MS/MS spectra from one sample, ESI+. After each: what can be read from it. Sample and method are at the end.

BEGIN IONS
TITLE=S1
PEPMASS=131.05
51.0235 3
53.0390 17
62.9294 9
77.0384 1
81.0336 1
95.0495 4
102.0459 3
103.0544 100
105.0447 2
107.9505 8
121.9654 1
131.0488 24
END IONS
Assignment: Fragments with one fitting formula: 103.0544 C8H7+, 53.0390 C4H5+. RT 4.3 min.

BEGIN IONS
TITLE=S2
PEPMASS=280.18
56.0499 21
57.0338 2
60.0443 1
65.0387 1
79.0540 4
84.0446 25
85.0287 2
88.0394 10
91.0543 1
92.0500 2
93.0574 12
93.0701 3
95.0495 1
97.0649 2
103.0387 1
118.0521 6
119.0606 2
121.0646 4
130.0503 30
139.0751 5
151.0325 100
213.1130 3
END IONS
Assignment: Fragments with one fitting formula: 88.0394 C3H6NO2+, 56.0499 C3H6N+. RT 4.4 min.

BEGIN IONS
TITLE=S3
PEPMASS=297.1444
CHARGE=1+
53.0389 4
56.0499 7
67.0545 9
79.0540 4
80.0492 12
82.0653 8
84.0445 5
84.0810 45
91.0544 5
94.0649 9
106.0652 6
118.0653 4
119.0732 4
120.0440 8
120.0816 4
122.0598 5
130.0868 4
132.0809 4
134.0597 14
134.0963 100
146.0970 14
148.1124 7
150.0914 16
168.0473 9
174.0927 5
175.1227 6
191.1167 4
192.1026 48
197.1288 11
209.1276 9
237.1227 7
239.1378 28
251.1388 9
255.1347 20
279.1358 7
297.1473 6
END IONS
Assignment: Fragments with one fitting formula: 150.0914 C9H12NO+, 148.1124 C10H14N+, 146.0970 C10H12N+, 134.0963 C9H12N+, 134.0597 C8H8NO+, 120.0440 C7H6NO+, 106.0652 C7H8N+, 94.0649 C6H8N+, 91.0544 C7H7+, 84.0810 C5H10N+, 82.0653 C5H8N+, 80.0492 C5H6N+, 67.0545 C5H7+, 56.0499 C3H6N+. RT 4.3 min.

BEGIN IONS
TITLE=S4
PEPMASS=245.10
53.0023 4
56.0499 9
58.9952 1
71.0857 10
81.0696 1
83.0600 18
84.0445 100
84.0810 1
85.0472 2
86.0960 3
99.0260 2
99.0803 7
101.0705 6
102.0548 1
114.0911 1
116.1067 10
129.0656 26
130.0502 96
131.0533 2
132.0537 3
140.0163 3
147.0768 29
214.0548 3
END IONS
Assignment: Fragments with one fitting formula: 129.0656 C5H9N2O2+, 99.0803 C6H11O+, 84.0445 C4H6NO+, 83.0600 C4H7N2+, 71.0857 C5H11+, 56.0499 C3H6N+. RT 4.3 min.

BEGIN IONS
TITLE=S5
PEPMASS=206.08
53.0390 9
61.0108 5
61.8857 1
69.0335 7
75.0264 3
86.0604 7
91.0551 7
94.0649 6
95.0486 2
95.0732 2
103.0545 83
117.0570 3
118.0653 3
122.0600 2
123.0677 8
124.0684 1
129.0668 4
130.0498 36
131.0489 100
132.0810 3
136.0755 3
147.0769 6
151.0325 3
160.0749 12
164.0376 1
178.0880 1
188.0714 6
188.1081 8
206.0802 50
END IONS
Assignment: Fragments with one fitting formula: 131.0489 C9H7O+, 130.0498 C5H8NO3+, 103.0545 C8H7+, 94.0649 C6H8N+, 86.0604 C4H8NO+, 69.0335 C4H5O+, 53.0390 C4H5+. RT 4.4 min.

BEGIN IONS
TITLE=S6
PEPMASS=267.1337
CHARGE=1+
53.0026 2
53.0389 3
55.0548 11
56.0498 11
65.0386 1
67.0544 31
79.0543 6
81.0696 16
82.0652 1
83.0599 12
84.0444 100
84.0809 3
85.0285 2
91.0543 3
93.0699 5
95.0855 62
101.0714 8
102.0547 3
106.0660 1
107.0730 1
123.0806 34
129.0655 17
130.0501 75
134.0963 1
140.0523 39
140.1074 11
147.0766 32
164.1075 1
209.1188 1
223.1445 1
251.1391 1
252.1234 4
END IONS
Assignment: Fragments with one fitting formula: 147.0766 C5H11N2O3+, 140.1074 C8H14NO+, 130.0501 C5H8NO3+, 129.0655 C5H9N2O2+, 123.0806 C8H11O+, 101.0714 C4H9N2O+, 95.0855 C7H11+, 93.0699 C7H9+, 84.0444 C4H6NO+, 83.0599 C4H7N2+, 81.0696 C6H9+, 79.0543 C6H7+, 67.0544 C5H7+, 56.0498 C3H6N+. RT 4.3 min.

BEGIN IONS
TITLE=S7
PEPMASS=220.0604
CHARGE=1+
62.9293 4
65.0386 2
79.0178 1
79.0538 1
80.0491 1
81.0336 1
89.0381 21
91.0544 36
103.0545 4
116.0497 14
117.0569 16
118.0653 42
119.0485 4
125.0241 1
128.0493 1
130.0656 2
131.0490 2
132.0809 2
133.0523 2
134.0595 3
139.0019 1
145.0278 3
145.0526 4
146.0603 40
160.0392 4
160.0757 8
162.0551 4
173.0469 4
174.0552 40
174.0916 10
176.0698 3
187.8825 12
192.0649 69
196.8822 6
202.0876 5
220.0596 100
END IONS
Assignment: Fragments with one fitting formula: 118.0653 C8H8N+, 116.0497 C8H6N+, 103.0545 C8H7+, 91.0544 C7H7+. RT 4.3 min.

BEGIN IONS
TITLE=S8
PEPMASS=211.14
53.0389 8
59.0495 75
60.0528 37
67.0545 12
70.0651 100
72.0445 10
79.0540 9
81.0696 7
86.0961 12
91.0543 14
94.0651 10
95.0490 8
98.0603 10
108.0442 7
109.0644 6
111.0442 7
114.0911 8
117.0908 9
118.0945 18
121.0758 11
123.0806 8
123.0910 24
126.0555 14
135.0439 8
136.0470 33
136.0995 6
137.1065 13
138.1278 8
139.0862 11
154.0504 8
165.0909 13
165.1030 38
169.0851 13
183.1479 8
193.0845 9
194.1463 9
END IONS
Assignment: Fragments with one fitting formula: 138.1278 C9H16N+, 117.0908 C6H13O2+, 114.0911 C6H12NO+, 86.0961 C5H12N+, 72.0445 C3H6NO+, 70.0651 C4H8N+. RT 4.3 min.

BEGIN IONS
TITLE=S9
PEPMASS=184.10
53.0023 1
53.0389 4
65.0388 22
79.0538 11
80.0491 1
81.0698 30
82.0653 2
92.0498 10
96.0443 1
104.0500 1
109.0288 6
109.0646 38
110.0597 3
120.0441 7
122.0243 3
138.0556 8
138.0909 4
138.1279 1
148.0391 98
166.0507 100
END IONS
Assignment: Not annotated. RT 4.3 min.

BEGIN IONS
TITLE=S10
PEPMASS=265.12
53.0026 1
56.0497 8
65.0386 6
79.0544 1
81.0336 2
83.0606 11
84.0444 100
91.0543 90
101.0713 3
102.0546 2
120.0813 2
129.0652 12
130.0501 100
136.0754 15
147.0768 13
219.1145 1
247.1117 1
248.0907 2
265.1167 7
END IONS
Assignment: Fragments with one fitting formula: 147.0768 C5H11N2O3+, 130.0501 C5H8NO3+, 91.0543 C7H7+, 84.0444 C4H6NO+, 83.0606 C4H7N2+, 65.0386 C5H5+, 56.0497 C3H6N+. RT 4.3 min.

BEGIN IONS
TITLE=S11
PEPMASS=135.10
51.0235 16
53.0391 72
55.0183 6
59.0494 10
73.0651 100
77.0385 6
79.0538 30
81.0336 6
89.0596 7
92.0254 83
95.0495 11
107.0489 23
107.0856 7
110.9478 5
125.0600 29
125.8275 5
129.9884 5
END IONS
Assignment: Fragments with one fitting formula: 89.0596 C4H9O2+, 73.0651 C4H9O+, 59.0494 C3H7O+. RT 4.3 min.

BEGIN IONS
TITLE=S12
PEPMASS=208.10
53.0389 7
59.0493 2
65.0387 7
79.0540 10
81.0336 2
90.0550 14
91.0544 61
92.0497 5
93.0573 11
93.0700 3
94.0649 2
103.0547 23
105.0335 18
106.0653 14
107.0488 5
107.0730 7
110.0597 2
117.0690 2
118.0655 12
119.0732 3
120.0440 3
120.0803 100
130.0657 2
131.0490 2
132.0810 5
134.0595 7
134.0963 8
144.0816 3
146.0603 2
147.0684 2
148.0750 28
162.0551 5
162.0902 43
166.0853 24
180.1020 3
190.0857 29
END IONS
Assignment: Fragments with one fitting formula: 90.0550 C3H8NO2+. RT 4.3 min.

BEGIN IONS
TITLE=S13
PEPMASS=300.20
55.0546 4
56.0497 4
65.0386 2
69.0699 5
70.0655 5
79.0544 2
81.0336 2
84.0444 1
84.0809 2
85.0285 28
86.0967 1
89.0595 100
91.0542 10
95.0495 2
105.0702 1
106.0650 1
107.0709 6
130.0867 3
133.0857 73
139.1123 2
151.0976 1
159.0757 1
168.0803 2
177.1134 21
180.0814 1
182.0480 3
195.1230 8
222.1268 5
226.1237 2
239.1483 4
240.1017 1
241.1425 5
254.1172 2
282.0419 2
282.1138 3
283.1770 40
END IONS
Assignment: Fragments with one fitting formula: 91.0542 C7H7+, 89.0595 C4H9O2+, 85.0285 C4H5O2+. RT 4.3 min.

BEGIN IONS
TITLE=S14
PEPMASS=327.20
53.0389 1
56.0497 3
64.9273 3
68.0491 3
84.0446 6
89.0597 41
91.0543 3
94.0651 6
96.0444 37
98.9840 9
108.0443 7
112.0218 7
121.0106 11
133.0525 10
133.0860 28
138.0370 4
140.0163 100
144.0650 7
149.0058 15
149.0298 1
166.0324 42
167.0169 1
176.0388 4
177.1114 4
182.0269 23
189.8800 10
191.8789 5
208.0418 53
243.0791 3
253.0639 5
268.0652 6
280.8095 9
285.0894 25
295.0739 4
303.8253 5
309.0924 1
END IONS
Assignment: Fragments with one fitting formula: 133.0860 C6H13O3+, 108.0443 C6H6NO+, 96.0444 C5H6NO+, 94.0651 C6H8N+, 89.0597 C4H9O2+, 84.0446 C4H6NO+. RT 4.3 min.

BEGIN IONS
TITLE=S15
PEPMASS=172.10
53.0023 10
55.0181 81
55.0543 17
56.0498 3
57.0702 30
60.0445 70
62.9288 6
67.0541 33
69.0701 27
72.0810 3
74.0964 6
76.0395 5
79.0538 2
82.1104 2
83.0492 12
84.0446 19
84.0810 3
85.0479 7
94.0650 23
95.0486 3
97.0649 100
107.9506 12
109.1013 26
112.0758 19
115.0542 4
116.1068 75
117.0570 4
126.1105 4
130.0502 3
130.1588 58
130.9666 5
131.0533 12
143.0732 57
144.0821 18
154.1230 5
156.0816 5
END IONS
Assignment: Fragments with one fitting formula: 109.1013 C8H13+. RT 4.3 min.

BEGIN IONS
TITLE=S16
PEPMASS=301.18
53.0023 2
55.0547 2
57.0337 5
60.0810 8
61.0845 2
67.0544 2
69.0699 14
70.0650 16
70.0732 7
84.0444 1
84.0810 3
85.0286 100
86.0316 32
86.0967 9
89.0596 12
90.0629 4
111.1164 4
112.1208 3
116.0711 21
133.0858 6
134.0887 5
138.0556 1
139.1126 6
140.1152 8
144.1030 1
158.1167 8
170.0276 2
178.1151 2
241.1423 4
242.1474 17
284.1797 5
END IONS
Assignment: Fragments with one fitting formula: 89.0596 C4H9O2+, 86.0967 C5H12N+, 85.0286 C4H5O2+, 70.0650 C4H8N+, 69.0699 C5H9+, 60.0810 C3H10N+. RT 4.4 min.

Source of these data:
Organism: Homo sapiens
Mass spectrometer: Q Exactive
Study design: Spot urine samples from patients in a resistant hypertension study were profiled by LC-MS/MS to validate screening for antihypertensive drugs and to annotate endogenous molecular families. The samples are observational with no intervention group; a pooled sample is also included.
Run details: clinical group: resistant hypertension patients; smoking: NonSmoker; method: pHILIC, Q Exactive, positive mode MS/MS; extract: chloroform/methanol/water (1:3:1); material: urine
Project: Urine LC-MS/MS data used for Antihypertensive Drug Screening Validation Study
